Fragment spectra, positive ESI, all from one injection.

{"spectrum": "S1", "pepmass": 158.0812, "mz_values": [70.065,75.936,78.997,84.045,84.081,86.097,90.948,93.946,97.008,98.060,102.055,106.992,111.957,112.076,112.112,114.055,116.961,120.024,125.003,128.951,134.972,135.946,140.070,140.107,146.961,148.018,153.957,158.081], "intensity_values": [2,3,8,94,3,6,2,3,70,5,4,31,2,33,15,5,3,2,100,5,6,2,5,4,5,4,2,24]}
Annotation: Ion formula C7H12NO3+; adduct and structure open. Much of the strong signal is not assigned to this ion. Observed at 947 s.

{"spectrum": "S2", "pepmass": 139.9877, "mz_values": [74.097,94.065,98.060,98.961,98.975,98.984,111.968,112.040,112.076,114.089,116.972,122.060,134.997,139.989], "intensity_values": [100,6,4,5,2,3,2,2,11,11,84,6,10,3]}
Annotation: Likely inorganic or metal-containing ion. A better scan would help confirm this. Estimated probability 0.78. Observed at 940 s.

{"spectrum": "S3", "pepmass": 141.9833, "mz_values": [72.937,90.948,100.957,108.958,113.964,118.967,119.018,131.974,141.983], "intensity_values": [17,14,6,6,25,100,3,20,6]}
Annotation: Likely inorganic or metal-containing ion. Estimated probability 0.80. Observed at 931 s.

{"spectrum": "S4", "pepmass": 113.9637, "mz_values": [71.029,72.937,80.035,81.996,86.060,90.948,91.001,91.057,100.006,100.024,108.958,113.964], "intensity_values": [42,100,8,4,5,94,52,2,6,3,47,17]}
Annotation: Likely iron adduct ion: FeC2H4NO+. Estimated probability 0.97. Observed at 933 s.

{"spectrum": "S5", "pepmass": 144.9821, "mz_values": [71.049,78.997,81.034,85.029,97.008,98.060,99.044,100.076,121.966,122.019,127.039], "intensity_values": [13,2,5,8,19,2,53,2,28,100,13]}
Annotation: Likely inorganic or metal-containing ion. A better scan would help confirm this. Estimated probability 0.78. Observed at 941 s.

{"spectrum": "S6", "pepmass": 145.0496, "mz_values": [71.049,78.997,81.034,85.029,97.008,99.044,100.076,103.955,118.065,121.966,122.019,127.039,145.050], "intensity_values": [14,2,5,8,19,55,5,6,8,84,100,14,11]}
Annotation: Ion formula C6H9O4+; adduct and structure open. Much of the strong signal is not assigned to this ion. Observed at 936 s.

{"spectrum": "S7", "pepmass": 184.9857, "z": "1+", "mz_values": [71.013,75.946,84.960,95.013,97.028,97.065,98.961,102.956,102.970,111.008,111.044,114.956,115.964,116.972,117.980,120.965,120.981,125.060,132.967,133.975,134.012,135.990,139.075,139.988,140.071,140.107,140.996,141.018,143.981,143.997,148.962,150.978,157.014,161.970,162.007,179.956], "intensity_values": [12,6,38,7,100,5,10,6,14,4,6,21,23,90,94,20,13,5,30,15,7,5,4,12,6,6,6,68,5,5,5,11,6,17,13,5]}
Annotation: Likely inorganic or metal-containing ion. A better scan would help confirm this. Estimated probability 0.78. Observed at 932 s.

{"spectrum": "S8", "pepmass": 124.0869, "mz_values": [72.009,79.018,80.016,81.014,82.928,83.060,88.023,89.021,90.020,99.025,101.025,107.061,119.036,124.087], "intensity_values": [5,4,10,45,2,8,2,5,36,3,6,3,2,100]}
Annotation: Likely formula C6H9N3 ([M+H]+, ion C6H10N3+). Observed at 930 s.

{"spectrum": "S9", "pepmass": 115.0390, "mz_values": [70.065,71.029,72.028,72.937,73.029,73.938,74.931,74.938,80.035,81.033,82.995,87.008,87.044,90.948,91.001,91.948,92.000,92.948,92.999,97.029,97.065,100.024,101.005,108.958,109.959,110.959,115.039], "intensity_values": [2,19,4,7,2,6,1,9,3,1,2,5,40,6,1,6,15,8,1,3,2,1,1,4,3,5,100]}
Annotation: Likely formula C5H6O3 ([M+H]+, ion C5H7O3+). Observed at 944 s.

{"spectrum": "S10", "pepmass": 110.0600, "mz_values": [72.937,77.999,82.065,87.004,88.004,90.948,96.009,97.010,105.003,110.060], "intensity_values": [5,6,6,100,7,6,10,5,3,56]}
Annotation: Tentative composition C6H8NO+. Much of the strong signal is not assigned to this ion. Observed at 940 s.

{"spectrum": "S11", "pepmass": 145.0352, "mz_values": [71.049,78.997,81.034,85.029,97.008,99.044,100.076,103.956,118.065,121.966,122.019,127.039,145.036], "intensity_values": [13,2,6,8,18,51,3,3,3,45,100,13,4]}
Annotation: By mass alone: 99.044 C5H7O2+, 85.029 C4H5O2+. No formula scored well. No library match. Observed at 938 s.

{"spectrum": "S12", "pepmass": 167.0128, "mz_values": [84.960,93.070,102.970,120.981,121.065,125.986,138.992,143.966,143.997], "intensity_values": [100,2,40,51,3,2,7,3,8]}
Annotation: Likely inorganic or metal-containing ion. Estimated probability 0.80. Observed at 942 s.

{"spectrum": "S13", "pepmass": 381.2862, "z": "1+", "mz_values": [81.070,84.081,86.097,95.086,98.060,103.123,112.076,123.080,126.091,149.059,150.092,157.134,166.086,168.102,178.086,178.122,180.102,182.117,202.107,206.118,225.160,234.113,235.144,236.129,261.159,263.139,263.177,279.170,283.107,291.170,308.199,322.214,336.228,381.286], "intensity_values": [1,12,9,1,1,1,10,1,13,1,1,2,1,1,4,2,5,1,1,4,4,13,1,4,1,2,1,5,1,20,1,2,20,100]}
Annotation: Losses from the precursor: C2H7N to 336.228, C3H9N to 322.214. By mass alone: 126.091 C7H12NO+, 112.076 C6H10NO+, 103.123 C5H15N2+, 86.097 C5H12N+, 84.081 C5H10N+. Often a marker: 86.097 (leucine or isoleucine immonium), 84.081 (lysine or pipecolate immonium); isomers are possible. Formula candidates: C20H37N4O3+, score 0.17. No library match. Observed at 931 s.

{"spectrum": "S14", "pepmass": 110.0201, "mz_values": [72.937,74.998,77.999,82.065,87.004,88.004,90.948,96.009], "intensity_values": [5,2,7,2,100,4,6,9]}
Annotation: Likely magnesium adduct ion: MgC2H4N3O+. Estimated probability 0.92. Observed at 934 s.

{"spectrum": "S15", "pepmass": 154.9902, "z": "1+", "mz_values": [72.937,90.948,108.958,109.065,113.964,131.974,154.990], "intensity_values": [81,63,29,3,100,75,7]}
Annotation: Likely inorganic or metal-containing ion. Estimated probability 0.80. Observed at 933 s.

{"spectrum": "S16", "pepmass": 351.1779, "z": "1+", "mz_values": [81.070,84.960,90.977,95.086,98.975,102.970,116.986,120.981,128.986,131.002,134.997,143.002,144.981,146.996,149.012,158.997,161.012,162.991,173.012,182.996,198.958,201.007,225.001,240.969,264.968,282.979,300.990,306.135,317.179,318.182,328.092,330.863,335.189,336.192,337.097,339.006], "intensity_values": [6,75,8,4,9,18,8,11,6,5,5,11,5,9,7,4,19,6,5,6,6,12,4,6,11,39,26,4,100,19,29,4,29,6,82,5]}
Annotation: Tentative composition C17H28NaO6+. Much of the strong signal is not assigned to this ion. Observed at 930 s.

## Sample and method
Instrument: Q Exactive
Method: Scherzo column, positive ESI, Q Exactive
Run type: blank
Data set: Tomato Endophyte Positive Mode
Keywords: Tomato, Endophyte
